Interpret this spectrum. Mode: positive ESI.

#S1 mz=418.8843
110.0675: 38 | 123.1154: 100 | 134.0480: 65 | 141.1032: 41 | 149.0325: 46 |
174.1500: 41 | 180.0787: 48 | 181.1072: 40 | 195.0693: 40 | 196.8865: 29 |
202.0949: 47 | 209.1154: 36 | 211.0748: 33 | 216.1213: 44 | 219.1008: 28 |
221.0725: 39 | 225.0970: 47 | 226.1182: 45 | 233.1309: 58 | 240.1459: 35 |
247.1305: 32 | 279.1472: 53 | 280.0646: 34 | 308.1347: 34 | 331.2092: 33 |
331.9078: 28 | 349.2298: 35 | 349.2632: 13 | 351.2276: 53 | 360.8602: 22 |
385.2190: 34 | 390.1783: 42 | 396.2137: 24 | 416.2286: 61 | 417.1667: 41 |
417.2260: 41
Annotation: Fragments with one fitting formula: 174.1500 C9H20NO2+, 141.1032 C7H13N2O+. Retention 158 s.

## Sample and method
Organism: Homo sapiens
MS platform: maXis
Material: skin swab, Arm
Method: C18 positive ESI, maXis Q-TOF
Time: week 6.5
Clinical group: healthy
Treatment: common beauty products applied
Dataset: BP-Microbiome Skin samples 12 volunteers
